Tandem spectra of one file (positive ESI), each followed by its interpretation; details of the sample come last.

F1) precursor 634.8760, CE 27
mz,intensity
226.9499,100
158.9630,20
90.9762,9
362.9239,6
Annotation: Reads as inorganic or metal-containing ion. Retention 17.5 min.

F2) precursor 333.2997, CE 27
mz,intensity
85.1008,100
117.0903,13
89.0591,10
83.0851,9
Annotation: [M+H]+ of C19H40O4; a weak lead is 2-[2-(2-tridecoxyethoxy)ethoxy]ethanol, CCCCCCCCCCCCCOCCOCCOCCO or something close to it. Likely class: Organooxygen compounds. Retention 17.6 min.
Assigned peaks: 83.0851 C6H11+ | 85.1008 C6H13+ | 117.0903 C6H13O2+
Possible structures for C19H40O4 [M+H]+ (probability): 1-[1-(1-decoxypropan-2-yloxy)propan-2-yloxy]propan-2-ol, CCCCCCCCCCOCC(C)OCC(C)OCC(C)O 0.26 | 2-[2-(2-tridecoxyethoxy)ethoxy]ethanol, CCCCCCCCCCCCCOCCOCCOCCO 0.11 | CC(CO)OCC(C)OCC(C)OC(C)(C)C(C)CC(C)(C)C 0.03 | not listed 0.60

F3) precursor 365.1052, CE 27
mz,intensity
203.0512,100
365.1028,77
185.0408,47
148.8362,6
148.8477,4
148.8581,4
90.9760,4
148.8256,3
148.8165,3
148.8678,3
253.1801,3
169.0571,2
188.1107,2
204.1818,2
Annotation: C12H22NaO11+; most likely C12H22O11 as [M+Na]+. No structure assigned. Retention 17.5 min.
Assigned peaks: 185.0408 C6H10NaO5+ loss of C6H12O6 | 203.0512 C6H12NaO6+ loss of C6H10O5 | 365.1028 precursor

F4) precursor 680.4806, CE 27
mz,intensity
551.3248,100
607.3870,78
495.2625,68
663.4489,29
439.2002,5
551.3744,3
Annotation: [M+NH4]+ of C42H63O4P; probably Tris(2,4-di-tert-butylphenyl)phosphate, CC(C)(C)c1ccc(OP(=O)(Oc2ccc(C(C)(C)C)cc2C(C)(C)C)Oc2ccc(C(C)(C)C)cc2C(C)(C)C)c(C(C)(C)C)c1 or a near isomer. Retention 17.6 min.
Assigned peaks: 439.2002 C26H32O4P+ | 495.2625 C30H40O4P+ loss of C12H27N | 551.3248 C34H48O4P+ loss of C8H19N | 607.3870 C38H56O4P+ loss of C4H11N | 663.4489 C42H64O4P+ loss of NH3
Possible structures for C42H63O4P [M+NH4]+ (probability): Tris(2,4-di-tert-butylphenyl)phosphate, CC(C)(C)c1ccc(OP(=O)(Oc2ccc(C(C)(C)C)cc2C(C)(C)C)Oc2ccc(C(C)(C)C)cc2C(C)(C)C)c(C(C)(C)C)c1 0.41 | tris(3,5-ditert-butylphenyl) phosphate, CC(C)(C)c1cc(OP(=O)(Oc2cc(C(C)(C)C)cc(C(C)(C)C)c2)Oc2cc(C(C)(C)C)cc(C(C)(C)C)c2)cc(C(C)(C)C)c1 0.04 | not listed 0.55

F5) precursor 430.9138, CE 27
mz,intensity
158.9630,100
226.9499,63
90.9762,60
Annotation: Probably not a sample metabolite as such: salt cluster ion, C6H6O12Na7+. Retention 17.6 min.

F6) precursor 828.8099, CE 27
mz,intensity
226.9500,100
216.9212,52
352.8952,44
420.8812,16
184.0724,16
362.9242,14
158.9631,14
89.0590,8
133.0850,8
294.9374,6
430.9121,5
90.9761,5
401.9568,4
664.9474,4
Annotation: Probably not a sample metabolite as such: salt cluster ion, C11H11O22ClNa13+. Retention 17.6 min.

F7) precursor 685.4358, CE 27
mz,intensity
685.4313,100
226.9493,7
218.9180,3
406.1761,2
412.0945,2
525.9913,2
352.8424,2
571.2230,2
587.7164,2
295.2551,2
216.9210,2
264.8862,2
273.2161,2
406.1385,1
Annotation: Ion formula C42H63NaO4P+; adduct and structure open. This ion alone may not settle the call. Retention 17.6 min.

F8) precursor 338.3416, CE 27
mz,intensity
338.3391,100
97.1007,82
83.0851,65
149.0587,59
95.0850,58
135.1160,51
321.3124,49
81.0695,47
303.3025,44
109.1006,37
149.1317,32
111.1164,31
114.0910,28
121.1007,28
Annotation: C22H44NO+; most likely C22H43NO as [M+H]+. No structure assigned. Likely class: Fatty Acyls. Retention 17.6 min.
Assigned peaks: 81.0695 C6H9+ | 83.0851 C6H11+ | 95.0850 C7H11+ | 97.1007 C7H13+ | 109.1006 C8H13+ | 111.1164 C8H15+ | 114.0910 C6H12NO+ | 121.1007 C9H13+ | 135.1160 C10H15+ | 149.1317 C11H17+ loss of C11H27NO | 303.3025 C22H39+ loss of H2O + NH3 | 321.3124 C22H41O+ loss of NH3 | 338.3391 precursor

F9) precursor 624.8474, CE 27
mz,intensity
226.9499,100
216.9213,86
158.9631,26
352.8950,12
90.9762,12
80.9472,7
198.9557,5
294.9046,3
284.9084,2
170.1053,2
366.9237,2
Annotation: Reads as inorganic or metal-containing ion. Retention 17.5 min.

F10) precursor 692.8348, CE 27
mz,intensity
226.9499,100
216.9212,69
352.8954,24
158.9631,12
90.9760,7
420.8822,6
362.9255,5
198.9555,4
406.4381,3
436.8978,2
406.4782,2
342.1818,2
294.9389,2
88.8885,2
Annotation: Reads as inorganic or metal-containing ion. Retention 17.5 min.

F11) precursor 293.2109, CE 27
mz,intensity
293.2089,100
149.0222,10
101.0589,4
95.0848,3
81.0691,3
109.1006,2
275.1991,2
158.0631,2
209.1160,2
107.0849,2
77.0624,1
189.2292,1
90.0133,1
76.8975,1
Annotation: Ion formula probably C18H29O3+. Retention 17.5 min.

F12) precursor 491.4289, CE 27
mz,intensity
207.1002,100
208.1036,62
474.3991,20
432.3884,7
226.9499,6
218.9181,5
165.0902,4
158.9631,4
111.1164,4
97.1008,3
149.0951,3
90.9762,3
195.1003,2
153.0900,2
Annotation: [M+NH4]+ of C31H52O3; a weak lead is alpha-TOCHOPHERYL ACETATE, CC(=O)Oc1c(C)c(C)c2c(c1C)CCC(C)(CCCC(C)CCCC(C)CCCC(C)C)O2 or something close to it. The selected precursor is its M+1 isotope peak. Retention 17.6 min.

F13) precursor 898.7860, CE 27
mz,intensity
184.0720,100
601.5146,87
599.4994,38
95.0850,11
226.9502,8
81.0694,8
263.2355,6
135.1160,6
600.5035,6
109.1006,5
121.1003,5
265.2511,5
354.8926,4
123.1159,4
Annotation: Small ions: 135.1160 C10H15+, 121.1003 C9H13+, 109.1006 C8H13+, 95.0850 C7H11+, 81.0694 C6H9+. Formula: undetermined. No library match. Retention 17.5 min.

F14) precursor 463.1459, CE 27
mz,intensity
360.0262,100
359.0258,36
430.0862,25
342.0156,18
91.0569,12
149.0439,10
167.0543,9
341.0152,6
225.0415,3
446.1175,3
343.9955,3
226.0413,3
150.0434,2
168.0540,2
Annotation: Reads as siloxane background ion. Retention 17.5 min.

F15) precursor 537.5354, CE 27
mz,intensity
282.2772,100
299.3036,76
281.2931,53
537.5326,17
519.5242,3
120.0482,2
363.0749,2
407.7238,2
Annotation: [M+H]+ of C34H68N2O2; probably N-[2-(hexadecanoylamino)ethyl]hexadecanamide, CCCCCCCCCCCCCCCC(=O)NCCNC(=O)CCCCCCCCCCCCCCC or a near isomer. Likely class: Fatty Acyls. Retention 17.6 min.
Assigned peaks: 281.2931 C18H37N2+ | 282.2772 C18H36NO+ | 299.3036 C18H39N2O+ | 537.5326 precursor
Possible structures for C34H68N2O2 [M+H]+ (probability): N-[2-(hexadecanoylamino)ethyl]hexadecanamide, CCCCCCCCCCCCCCCC(=O)NCCNC(=O)CCCCCCCCCCCCCCC 0.72 | 2-hexyl-N-[2-(2-hexyldecanoylamino)ethyl]decanamide, CCCCCCCCC(CCCCCC)C(=O)NCCNC(=O)C(CCCCCC)CCCCCCCC 0.04 | not listed 0.24

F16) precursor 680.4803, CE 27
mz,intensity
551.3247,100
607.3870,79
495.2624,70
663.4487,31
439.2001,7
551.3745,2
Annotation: [M+NH4]+ of C42H63O4P; probably Tris(2,4-di-tert-butylphenyl)phosphate, CC(C)(C)c1ccc(OP(=O)(Oc2ccc(C(C)(C)C)cc2C(C)(C)C)Oc2ccc(C(C)(C)C)cc2C(C)(C)C)c(C(C)(C)C)c1 or a near isomer. Likely class: Organic phosphoric acids and derivatives. Retention 17.5 min.
Assigned peaks: 439.2001 C26H32O4P+ | 495.2624 C30H40O4P+ loss of C12H27N | 551.3247 C34H48O4P+ loss of C8H19N | 607.3870 C38H56O4P+ loss of C4H11N | 663.4487 C42H64O4P+ loss of NH3
Possible structures for C42H63O4P [M+NH4]+ (probability): Tris(2,4-di-tert-butylphenyl)phosphate, CC(C)(C)c1ccc(OP(=O)(Oc2ccc(C(C)(C)C)cc2C(C)(C)C)Oc2ccc(C(C)(C)C)cc2C(C)(C)C)c(C(C)(C)C)c1 0.41 | tris(3,5-ditert-butylphenyl) phosphate, CC(C)(C)c1cc(OP(=O)(Oc2cc(C(C)(C)C)cc(C(C)(C)C)c2)Oc2cc(C(C)(C)C)cc(C(C)(C)C)c2)cc(C(C)(C)C)c1 0.04 | not listed 0.55

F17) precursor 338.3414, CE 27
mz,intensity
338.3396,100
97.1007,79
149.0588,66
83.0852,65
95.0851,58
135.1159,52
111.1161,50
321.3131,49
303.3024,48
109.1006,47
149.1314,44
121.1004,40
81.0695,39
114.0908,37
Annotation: C22H44NO+; most likely C22H43NO as [M+H]+. No structure assigned. Retention 17.5 min.
Assigned peaks: 81.0695 C6H9+ | 83.0852 C6H11+ | 95.0851 C7H11+ | 97.1007 C7H13+ | 109.1006 C8H13+ | 111.1161 C8H15+ | 114.0908 C6H12NO+ | 121.1004 C9H13+ | 135.1159 C10H15+ | 149.1314 C11H17+ loss of C11H27NO | 303.3024 C22H39+ loss of H2O + NH3 | 321.3131 C22H41O+ loss of NH3 | 338.3396 precursor

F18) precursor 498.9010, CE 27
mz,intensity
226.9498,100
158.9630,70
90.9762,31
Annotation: Probably not a sample metabolite as such: salt cluster ion, C7H3O10F6Na6+. Retention 17.5 min.

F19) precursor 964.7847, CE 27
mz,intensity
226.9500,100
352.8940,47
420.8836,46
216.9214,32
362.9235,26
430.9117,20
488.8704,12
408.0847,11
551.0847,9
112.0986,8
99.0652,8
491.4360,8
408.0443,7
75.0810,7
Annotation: Probably not a sample metabolite as such: salt cluster ion, C13H13O26ClNa15+. This scan alone may not settle the call. Retention 17.6 min.

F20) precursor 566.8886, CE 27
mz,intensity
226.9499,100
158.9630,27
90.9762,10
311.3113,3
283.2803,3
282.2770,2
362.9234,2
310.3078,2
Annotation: Probably not a sample metabolite as such: salt cluster ion, C8O8F12Na5+. Retention 17.5 min.

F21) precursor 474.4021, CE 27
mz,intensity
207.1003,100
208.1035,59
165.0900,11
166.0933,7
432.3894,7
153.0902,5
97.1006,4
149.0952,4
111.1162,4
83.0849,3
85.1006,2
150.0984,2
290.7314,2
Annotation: [M+H]+ of C31H52O3; a weak lead is alpha-TOCHOPHERYL ACETATE, CC(=O)Oc1c(C)c(C)c2c(c1C)CCC(C)(CCCC(C)CCCC(C)CCCC(C)C)O2 or something close to it. The selected precursor is its M+1 isotope peak. Retention 17.5 min.

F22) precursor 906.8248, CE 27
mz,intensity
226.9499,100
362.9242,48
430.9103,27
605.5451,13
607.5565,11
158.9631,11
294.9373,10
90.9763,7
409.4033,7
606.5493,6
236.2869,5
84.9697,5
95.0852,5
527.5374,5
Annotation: Probably not a sample metabolite as such: salt cluster ion, C13H13O26Na14+. Retention 17.5 min.

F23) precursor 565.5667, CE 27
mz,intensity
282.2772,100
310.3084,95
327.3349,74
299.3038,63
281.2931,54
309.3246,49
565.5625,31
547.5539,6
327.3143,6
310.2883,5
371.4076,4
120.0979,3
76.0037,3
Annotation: [M+H]+ of C36H72N2O2; a weak lead is N-[2-(hexadecanoylamino)ethyl]octadecanamide, CCCCCCCCCCCCCCCCCC(=O)NCCNC(=O)CCCCCCCCCCCCCCC or something close to it. Likely class: Fatty Acyls. Retention 17.6 min.
Assigned peaks: 281.2931 C18H37N2+ | 282.2772 C18H36NO+ | 299.3038 C18H39N2O+ | 309.3246 C20H41N2+ | 310.3084 C20H40NO+ | 327.3349 C20H43N2O+ | 547.5539 C36H71N2O+ loss of H2O | 565.5625 precursor
Possible structures for C36H72N2O2 [M+H]+ (probability): N-[2-(hexadecanoylamino)ethyl]octadecanamide, CCCCCCCCCCCCCCCCCC(=O)NCCNC(=O)CCCCCCCCCCCCCCC 0.64 | not listed 0.36

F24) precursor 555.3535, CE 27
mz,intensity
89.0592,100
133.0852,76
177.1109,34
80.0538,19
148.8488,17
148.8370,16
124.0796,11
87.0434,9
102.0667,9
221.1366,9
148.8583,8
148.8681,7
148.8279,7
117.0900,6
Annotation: Candidate ion formulas, none certain: C30H51O9+, score 0.58. If C30H51O9+: peaks explained: 221.1366 C10H21O5+, 177.1109 C8H17O4+, 133.0852 C6H13O3+, 117.0900 C6H13O2+, 89.0592 C4H9O2+, 87.0434 C4H7O2+. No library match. Retention 17.5 min.

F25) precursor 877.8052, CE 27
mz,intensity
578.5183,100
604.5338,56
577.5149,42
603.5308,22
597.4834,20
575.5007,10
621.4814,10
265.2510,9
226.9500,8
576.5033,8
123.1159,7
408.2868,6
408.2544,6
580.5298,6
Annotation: Ion formula C55H106NO6+; adduct and structure open. The selected precursor is its M+1 isotope peak. Retention 17.5 min.

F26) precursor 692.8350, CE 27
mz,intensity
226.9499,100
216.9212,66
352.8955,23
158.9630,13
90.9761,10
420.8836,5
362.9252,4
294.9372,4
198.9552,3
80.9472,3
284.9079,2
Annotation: Reads as inorganic or metal-containing ion. Retention 17.6 min.

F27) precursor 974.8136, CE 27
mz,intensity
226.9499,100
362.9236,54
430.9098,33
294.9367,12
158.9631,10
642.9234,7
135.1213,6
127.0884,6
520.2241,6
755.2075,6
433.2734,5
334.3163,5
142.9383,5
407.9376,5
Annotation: Probably not a sample metabolite as such: salt cluster ion, C14H10O24F6Na13+. Retention 17.6 min.

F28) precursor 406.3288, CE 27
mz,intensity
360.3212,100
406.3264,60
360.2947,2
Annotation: Ion formula probably C23H45NNaO3+. Retention 17.5 min.
Assigned peaks: 360.3212 C22H43NNaO+ loss of CH2O2 | 406.3264 precursor
Possible structures for C23H45NO3 [M+Na]+ (probability): Serinolamide A, CCCCCCCCCCCCCC=CCCC(=O)N(C)C(CO)COC 0.17 | not listed 0.83

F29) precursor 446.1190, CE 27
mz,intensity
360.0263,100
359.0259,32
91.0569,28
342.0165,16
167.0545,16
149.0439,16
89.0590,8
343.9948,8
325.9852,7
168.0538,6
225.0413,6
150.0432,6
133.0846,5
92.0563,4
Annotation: Reads as siloxane background ion. This scan alone may not settle the call. Retention 17.5 min.

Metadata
Source: Helicoverpa armigera
Acquired on: Thermo Fusion Tribrid Orbitrap
Run details: method: positive mode; medium: artificial diet; treatment: artificial diet with rCanPI-7 protease inhibitor; material: whole larvae; time: early response (0.5-6 h); chromatography: Reversed phase; ACQUITY UPLC HSS T3 (100 x 2.1mm,1.8um)
Title: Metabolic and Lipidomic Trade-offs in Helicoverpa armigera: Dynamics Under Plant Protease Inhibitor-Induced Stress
